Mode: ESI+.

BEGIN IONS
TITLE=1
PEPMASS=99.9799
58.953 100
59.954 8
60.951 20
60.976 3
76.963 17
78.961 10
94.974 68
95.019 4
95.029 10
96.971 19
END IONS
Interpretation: Likely inorganic or metal-containing ion. Estimated probability 0.80. Retention 45 s.

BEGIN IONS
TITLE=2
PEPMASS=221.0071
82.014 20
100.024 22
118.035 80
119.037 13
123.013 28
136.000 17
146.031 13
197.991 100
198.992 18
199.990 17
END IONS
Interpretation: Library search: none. No formula scored well. Retention 46 s.

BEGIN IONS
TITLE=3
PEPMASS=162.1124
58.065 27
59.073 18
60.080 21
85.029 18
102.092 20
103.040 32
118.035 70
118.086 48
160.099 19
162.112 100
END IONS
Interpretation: Ion formula C7H16NO3+; adduct and structure open. Estimated probability 0.99. Retention 50 s.

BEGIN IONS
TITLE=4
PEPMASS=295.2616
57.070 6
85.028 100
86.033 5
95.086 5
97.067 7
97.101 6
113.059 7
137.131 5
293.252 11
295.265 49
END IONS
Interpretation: Tentative composition C19H35O2+. This scan alone may not settle the call. Estimated probability 0.81. Retention 70 s.
Ranked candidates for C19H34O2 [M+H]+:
  Sterculic acid, CCCCCCCCC1=C(CCCCCCCC(=O)O)C1, p=0.07
  6-methyl-2-tridecyl-2,3-dihydropyran-4-one, CCCCCCCCCCCCCC1CC(=O)C=C(C)O1, p=0.03
  not listed, p=0.90

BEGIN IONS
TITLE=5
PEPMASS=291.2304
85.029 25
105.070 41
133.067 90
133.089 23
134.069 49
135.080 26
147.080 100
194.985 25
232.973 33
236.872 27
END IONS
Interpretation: Assigned ions: 147.080 C10H11O+, 135.080 C9H11O+, 105.070 C8H9+, 85.029 C4H5O2+. Ion formula C19H31O2+; adduct and structure open. Much of the strong signal is not assigned to this ion. Retention 83 s.

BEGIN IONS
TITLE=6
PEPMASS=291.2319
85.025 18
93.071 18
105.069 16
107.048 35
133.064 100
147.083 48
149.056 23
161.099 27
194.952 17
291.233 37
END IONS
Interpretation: Tentative composition C19H31O2+. Much of the strong signal is not assigned to this ion. Retention 120 s.

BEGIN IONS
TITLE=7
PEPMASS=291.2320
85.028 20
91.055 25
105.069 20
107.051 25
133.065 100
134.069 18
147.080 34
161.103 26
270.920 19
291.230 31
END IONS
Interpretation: Tentative composition C19H31O2+. Estimated probability 0.84. Retention 162 s.
Ranked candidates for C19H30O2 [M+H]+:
  1-(3,4-dihydro-2H-chromen-4-yl)decan-2-ol, CCCCCCCCC(O)CC1CCOc2ccccc21, p=0.11
  not listed, p=0.89

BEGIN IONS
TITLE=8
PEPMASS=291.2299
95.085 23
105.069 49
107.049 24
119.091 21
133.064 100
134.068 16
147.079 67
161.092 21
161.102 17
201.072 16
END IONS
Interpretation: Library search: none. No formula scored well. Small ions: 105.069 C8H9+, 95.085 C7H11+. Retention 215 s.

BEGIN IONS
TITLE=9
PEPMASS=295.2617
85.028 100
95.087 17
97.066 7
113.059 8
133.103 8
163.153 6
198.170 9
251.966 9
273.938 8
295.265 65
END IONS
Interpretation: Tentative composition C19H35O2+. This scan alone may not settle the call. Estimated probability 0.81. Retention 229 s.

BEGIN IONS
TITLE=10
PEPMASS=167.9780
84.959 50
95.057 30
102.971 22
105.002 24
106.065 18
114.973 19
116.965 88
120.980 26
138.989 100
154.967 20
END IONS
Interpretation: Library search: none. No formula scored well. Retention 318 s.

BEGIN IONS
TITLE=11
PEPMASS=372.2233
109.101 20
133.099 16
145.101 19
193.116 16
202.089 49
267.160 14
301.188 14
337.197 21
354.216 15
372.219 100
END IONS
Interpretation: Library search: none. No formula scored well. Small ions: 145.101 C11H13+, 109.101 C8H13+. Retention 350 s.

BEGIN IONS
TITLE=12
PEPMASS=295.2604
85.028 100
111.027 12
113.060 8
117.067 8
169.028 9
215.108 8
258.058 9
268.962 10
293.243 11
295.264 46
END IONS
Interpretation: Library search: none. No formula scored well. Small ions: 85.028 C4H5O2+. Retention 354 s.

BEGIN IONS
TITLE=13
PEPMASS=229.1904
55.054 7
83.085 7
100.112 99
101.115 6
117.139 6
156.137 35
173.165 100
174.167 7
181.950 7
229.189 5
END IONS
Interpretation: Tentative composition C12H25N2O2+. This spectrum alone may not be enough to confirm it. Estimated probability 0.72. Retention 359 s.
Ranked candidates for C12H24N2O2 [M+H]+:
  N-[6-(propanoylamino)hexyl]propanamide, CCC(=O)NCCCCCCNC(=O)CC, p=0.45
  not listed, p=0.55

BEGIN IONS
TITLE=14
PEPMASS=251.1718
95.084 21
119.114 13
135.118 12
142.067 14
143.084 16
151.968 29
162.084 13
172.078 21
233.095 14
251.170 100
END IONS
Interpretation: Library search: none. No formula scored well. Retention 363 s.

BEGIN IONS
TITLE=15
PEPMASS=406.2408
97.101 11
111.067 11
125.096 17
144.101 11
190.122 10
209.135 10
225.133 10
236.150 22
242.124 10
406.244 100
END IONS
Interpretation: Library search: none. No formula scored well. Small ions: 97.101 C7H13+. Retention 369 s.

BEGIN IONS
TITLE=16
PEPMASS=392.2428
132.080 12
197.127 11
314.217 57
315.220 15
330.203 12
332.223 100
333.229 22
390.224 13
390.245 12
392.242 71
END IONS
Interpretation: Likely formula C22H33NO5 ([M+H]+, ion C22H34NO5+). Estimated probability 0.75. Retention 372 s.

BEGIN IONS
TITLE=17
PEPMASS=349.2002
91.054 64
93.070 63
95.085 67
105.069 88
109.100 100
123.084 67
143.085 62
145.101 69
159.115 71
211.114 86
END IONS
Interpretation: Fragment formulas: 145.101 C11H13+, 109.100 C8H13+, 105.069 C8H9+, 95.085 C7H11+, 93.070 C7H9+, 91.054 C7H7+. Likely formula C20H28O5 ([M+H]+, ion C20H29O5+). Retention 390 s.

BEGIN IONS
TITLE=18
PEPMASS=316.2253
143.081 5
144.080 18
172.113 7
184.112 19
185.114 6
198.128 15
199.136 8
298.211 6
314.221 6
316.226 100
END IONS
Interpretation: Peaks explained: 198.128 C14H16N+, 184.112 C13H14N+, 172.113 C12H14N+, 144.080 C10H10N+. Tentative composition C20H30NO2+. Retention 391 s.

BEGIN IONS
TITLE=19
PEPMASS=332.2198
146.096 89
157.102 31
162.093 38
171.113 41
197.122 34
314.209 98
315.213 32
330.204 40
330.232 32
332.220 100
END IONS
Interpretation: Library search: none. No formula scored well. Losses from the precursor: H2O to 314.209. Retention 395 s.

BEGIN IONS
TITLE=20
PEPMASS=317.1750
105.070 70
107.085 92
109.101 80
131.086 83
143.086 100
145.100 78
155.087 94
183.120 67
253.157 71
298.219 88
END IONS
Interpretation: Tentative composition C19H25O4+. Retention 398 s.

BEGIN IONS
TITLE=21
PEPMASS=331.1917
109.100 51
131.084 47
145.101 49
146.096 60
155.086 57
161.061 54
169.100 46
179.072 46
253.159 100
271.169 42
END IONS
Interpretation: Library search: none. No formula scored well. Small ions: 155.086 C12H11+, 146.096 C10H12N+, 145.101 C11H13+. Retention 399 s.

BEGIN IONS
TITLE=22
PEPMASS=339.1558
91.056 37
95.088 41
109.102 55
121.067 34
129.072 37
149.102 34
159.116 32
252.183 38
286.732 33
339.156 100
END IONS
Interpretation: Tentative composition C19H24NaO4+. Much of the strong signal is not assigned to this ion. Retention 401 s.

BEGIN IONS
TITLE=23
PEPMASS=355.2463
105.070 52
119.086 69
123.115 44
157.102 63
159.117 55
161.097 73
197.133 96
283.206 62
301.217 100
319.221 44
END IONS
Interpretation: Ion formula C20H35O5+; adduct and structure open. Retention 404 s.

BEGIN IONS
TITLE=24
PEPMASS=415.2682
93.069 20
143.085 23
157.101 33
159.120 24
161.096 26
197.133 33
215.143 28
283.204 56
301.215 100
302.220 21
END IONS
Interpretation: Tentative composition C22H39O7+. Estimated probability 0.80. Retention 408 s.

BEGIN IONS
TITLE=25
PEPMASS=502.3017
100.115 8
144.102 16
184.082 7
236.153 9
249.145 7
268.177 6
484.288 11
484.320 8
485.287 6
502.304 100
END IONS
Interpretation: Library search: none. No formula scored well. Small ions: 144.102 C7H14NO2+. Retention 418 s.

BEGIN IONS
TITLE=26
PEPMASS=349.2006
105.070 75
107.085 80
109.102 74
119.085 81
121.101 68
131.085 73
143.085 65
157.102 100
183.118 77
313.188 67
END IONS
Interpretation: Likely formula C20H28O5 ([M+H]+, ion C20H29O5+). Retention 421 s.

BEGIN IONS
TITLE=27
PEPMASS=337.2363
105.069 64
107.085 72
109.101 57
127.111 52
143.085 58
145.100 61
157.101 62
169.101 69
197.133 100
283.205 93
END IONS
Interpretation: Fragments: 283.205 C20H27O+, 169.101 C13H13+, 107.085 C8H11+, 105.069 C8H9+. Likely formula C20H32O4 ([M+H]+, ion C20H33O4+). Estimated probability 0.80. Retention 426 s.

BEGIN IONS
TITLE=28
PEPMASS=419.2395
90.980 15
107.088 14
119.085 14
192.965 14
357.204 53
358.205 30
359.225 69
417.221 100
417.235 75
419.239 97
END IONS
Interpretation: Tentative composition C22H36NaO6+. Retention 439 s.

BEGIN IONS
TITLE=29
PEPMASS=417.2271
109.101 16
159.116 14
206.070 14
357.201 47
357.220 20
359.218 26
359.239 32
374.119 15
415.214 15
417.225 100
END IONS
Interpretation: Tentative composition C24H33O6+. Much of the strong signal is not assigned to this ion. Retention 440 s.

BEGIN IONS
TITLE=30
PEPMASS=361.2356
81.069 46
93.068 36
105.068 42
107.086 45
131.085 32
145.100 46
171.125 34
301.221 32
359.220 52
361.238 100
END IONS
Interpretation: Main product ions: 131.085 C10H11+, 107.086 C8H11+, 81.069 C6H9+. Tentative composition C22H33O4+. Retention 440 s.

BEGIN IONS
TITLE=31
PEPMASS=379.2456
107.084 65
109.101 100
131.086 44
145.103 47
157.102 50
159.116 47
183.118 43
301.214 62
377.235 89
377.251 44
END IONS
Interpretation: Tentative composition C22H35O5+. Retention 448 s.

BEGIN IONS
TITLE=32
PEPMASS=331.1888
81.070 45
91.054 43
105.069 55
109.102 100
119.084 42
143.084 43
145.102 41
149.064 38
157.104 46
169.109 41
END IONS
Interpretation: Tentative composition C20H27O4+. Retention 454 s.

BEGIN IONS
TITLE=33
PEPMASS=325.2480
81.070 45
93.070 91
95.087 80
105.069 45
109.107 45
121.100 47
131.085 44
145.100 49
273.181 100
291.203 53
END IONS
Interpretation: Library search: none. No formula scored well. Small ions: 145.100 C11H13+, 105.069 C8H9+, 93.070 C7H9+. Retention 463 s.

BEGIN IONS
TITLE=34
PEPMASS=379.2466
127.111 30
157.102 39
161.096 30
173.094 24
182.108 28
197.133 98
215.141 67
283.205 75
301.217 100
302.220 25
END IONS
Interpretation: Fragments: 301.217 C20H29O2+, 283.205 C20H27O+, 197.133 C15H17+, 157.102 C12H13+. Likely formula C22H34O5 ([M+H]+, ion C22H35O5+). Estimated probability 0.78. Retention 469 s.

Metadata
Organism: Dictyotales
Acquired on: UHPLC-ESI-MS qTof
Preparation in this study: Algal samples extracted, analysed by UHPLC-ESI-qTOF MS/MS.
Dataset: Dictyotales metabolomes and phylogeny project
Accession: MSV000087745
